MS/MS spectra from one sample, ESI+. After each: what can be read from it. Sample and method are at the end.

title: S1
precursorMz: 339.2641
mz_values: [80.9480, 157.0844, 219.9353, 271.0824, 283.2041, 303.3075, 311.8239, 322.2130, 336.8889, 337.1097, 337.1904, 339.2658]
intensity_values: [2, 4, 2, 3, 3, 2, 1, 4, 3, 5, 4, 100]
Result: Best ion formula, uncertain: C22H36NaO+. Another ion of the same compound would help confirm this. Retention time: 8.3 min.

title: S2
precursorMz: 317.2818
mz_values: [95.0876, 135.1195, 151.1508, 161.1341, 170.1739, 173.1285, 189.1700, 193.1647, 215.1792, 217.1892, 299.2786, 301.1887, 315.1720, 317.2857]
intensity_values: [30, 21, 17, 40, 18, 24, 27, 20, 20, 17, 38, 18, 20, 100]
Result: Best ion formula, uncertain: C22H37O+. A better scan would help confirm this. Much of the strong signal is not assigned to this ion. Retention time: 8.3 min.

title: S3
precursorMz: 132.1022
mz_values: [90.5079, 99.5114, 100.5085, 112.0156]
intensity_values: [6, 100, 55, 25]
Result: Ion formula C6H14NO2+; adduct and structure open. A better scan would help confirm this. Much of the strong signal is not assigned to this ion. Retention time: 8.3 min.

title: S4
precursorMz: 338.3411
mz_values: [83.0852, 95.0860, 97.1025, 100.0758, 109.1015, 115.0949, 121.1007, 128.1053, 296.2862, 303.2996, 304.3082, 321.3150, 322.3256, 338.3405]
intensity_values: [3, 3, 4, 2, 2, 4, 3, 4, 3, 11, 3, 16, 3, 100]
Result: Ion C22H44NO+, likely [M+H]+ of C22H43NO; structure open. Retention time: 8.4 min.
Fragment ions: 338.3405 precursor | 321.3150 C22H41O+ (loss of NH3) | 128.1053 C7H14NO+ | 121.1007 C9H13+ | 109.1015 C8H13+ | 100.0758 C5H10NO+ | 97.1025 C7H13+ | 95.0860 C7H11+ | 83.0852 C6H11+

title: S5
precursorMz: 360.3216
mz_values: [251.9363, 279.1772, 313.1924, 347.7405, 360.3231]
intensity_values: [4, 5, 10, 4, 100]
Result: Best ion formula, uncertain: C22H43NNaO+. Another ion of the same compound would help confirm this. Retention time: 8.4 min.

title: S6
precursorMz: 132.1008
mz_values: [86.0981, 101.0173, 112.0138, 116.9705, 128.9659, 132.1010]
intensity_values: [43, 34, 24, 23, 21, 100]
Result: Best ion formula, uncertain: C6H14NO2+. Retention time: 8.4 min.

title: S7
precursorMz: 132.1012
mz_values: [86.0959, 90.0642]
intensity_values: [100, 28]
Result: [M+H]+ of C6H13NO2; a weak lead is Leucine, CC(C)CC(N)C(=O)O or something close to it. Likely class: Carboxylic acids and derivatives. A better scan would help confirm this. Retention time: 8.4 min.
Ranked candidates for C6H13NO2 [M+H]+: 0.58 Leucine, CC(C)CC(N)C(=O)O | 0.04 Isoleucine, CCC(C)C(N)C(=O)O | 0.38 something else
Fragment ions: 86.0959 C5H12N+ (loss of CH2O2)

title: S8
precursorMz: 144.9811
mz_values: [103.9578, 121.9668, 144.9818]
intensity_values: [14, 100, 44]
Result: Likely inorganic or metal-containing ion. Retention time: 8.4 min.

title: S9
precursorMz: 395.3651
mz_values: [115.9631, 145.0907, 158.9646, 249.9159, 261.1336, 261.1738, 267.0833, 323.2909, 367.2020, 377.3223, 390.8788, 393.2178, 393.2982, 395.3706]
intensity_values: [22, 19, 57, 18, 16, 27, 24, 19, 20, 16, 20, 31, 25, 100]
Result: Best ion formula, uncertain: C29H47+. A better scan would help confirm this. Much of the strong signal is not assigned to this ion. Retention time: 8.4 min.

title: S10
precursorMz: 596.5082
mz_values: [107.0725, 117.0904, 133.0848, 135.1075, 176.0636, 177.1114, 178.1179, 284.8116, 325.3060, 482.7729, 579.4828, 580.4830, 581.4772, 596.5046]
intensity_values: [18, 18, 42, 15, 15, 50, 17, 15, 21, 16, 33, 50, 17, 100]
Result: Best ion formula, uncertain: C32H70NO8+. Retention time: 8.5 min.
Fragment ions: 596.5046 precursor | 580.4830 C31H66NO8+ (loss of CH4) | 579.4828 C32H67O8+ (loss of NH3) | 117.0904 C6H13O2+

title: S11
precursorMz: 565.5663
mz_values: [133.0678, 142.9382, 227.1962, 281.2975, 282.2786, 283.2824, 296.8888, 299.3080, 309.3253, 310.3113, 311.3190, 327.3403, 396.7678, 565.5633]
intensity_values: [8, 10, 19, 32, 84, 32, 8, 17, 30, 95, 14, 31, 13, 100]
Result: Likely N-[2-(hexadecanoylamino)ethyl]octadecanamide, CCCCCCCCCCCCCCCCCC(=O)NCCNC(=O)CCCCCCCCCCCCCCC or a close isomer (C36H72N2O2, [M+H]+). Retention time: 8.6 min.
Ranked candidates for C36H72N2O2 [M+H]+: 0.71 N-[2-(hexadecanoylamino)ethyl]octadecanamide, CCCCCCCCCCCCCCCCCC(=O)NCCNC(=O)CCCCCCCCCCCCCCC | 0.29 something else
Fragment ions: 565.5633 precursor | 327.3403 C20H43N2O+ | 310.3113 C20H40NO+ | 309.3253 C20H41N2+ | 299.3080 C18H39N2O+ | 282.2786 C18H36NO+ | 281.2975 C18H37N2+

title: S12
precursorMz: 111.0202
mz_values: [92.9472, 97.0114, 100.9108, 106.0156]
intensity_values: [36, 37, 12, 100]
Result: Best ion formula, uncertain: C2H8O3P+. A better scan would help confirm this. Retention time: 8.7 min.

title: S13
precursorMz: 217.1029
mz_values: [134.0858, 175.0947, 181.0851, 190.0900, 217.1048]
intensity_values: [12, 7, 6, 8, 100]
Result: Likely inorganic or metal-containing ion. A better scan would help confirm this. Retention time: 8.7 min.

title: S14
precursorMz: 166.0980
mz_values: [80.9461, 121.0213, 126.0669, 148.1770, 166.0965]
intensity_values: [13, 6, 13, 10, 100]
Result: Best ion formula, uncertain: C8H12N3O+. A better scan would help confirm this. Retention time: 8.8 min.

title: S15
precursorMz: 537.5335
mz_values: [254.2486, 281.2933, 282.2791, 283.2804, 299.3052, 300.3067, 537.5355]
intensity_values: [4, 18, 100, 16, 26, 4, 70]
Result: [M+H]+ of C34H68N2O2; a weak lead is N-[2-(hexadecanoylamino)ethyl]hexadecanamide, CCCCCCCCCCCCCCCC(=O)NCCNC(=O)CCCCCCCCCCCCCCC or something close to it. Likely class: Fatty Acyls. Retention time: 8.9 min.
Ranked candidates for C34H68N2O2 [M+H]+: 0.68 N-[2-(hexadecanoylamino)ethyl]hexadecanamide, CCCCCCCCCCCCCCCC(=O)NCCNC(=O)CCCCCCCCCCCCCCC | 0.32 something else
Fragment ions: 537.5355 precursor | 299.3052 C18H39N2O+ | 282.2791 C18H36NO+ | 281.2933 C18H37N2+ | 254.2486 C16H32NO+

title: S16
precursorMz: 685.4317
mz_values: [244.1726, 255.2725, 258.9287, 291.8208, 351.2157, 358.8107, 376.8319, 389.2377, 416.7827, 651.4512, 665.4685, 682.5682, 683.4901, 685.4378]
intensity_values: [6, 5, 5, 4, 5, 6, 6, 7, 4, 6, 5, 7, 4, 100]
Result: Best ion formula, uncertain: C42H63NaO4P+. Another ion of the same compound would help confirm this. Retention time: 9.0 min.

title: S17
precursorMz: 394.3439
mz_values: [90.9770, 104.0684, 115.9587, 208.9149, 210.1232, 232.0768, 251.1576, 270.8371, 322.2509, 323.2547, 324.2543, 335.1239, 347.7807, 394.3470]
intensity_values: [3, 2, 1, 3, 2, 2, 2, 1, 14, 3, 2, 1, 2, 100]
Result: Best ion formula, uncertain: C28H44N+. A better scan would help confirm this. Retention time: 9.0 min.

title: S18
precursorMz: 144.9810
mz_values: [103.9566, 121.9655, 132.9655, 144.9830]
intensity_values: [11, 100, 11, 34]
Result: Best ion formula, uncertain: C2H7ClO3P+. A better scan would help confirm this. Much of the strong signal is not assigned to this ion. Retention time: 9.1 min.

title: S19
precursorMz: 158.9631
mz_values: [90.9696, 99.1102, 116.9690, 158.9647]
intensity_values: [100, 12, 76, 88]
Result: Likely inorganic or metal-containing ion. A better scan would help confirm this. Retention time: 9.1 min.

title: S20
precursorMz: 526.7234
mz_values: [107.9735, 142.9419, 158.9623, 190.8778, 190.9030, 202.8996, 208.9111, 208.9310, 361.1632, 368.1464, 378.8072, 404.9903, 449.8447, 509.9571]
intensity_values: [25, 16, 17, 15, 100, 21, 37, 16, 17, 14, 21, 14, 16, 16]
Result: Likely inorganic or metal-containing ion. A better scan would help confirm this. Retention time: 9.2 min.

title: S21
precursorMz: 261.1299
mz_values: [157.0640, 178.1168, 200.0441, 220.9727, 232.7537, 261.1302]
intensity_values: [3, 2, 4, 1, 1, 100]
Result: Best ion formula, uncertain: C10H22NaO6+. Another ion of the same compound would help confirm this. Retention time: 9.2 min.

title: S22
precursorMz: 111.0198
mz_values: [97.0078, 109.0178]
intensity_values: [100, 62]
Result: Best ion formula, uncertain: C2H8O3P+. A better scan would help confirm this. Retention time: 9.2 min.

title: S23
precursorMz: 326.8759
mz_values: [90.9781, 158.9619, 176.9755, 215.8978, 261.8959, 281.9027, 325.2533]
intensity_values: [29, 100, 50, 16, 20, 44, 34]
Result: Likely inorganic or metal-containing ion. A better scan would help confirm this. Retention time: 9.2 min.

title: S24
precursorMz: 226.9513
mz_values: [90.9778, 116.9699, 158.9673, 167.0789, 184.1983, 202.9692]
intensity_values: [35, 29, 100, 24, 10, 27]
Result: Likely inorganic or metal-containing ion. Retention time: 9.2 min.

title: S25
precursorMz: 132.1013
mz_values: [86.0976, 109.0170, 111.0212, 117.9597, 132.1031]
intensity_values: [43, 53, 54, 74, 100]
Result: Best ion formula, uncertain: C6H14NO2+. Much of the strong signal is not assigned to this ion. Retention time: 9.3 min.

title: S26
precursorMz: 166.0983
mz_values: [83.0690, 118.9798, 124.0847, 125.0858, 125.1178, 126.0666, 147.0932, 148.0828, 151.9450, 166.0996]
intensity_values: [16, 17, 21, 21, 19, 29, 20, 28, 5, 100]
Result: Best ion formula, uncertain: C8H12N3O+. A better scan would help confirm this. Retention time: 9.3 min.

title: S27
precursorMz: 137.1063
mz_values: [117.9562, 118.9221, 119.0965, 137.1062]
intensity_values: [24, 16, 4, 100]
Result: Best ion formula, uncertain: C8H13N2+. A better scan would help confirm this. Retention time: 9.3 min.

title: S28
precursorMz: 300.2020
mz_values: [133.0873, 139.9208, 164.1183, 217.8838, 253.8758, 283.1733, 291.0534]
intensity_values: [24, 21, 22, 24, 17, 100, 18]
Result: Likely Hexaethylene glycol, OCCOCCOCCOCCOCCOCCO (C12H26O7, [M+NH4]+). A better scan would help confirm this. Retention time: 9.5 min.
Ranked candidates for C12H26O7 [M+NH4]+: 0.78 Hexaethylene glycol, OCCOCCOCCOCCOCCOCCO | 0.22 something else
Fragment ions: 283.1733 C12H27O7+ (loss of NH3) | 133.0873 C6H13O3+ (*CCOCCOCCO)

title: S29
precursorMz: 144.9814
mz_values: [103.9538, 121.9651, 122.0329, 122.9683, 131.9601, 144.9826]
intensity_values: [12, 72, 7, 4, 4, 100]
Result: Likely inorganic or metal-containing ion. Retention time: 9.6 min.

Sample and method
Organism: Homo sapiens
Instrument: maXis
Extract: ethanol-water 1:1
Clinical group: healthy
Method: C18 reverse phase, ESI positive, maXis
Material: facial skin swab
Study: Shiseido skin samples
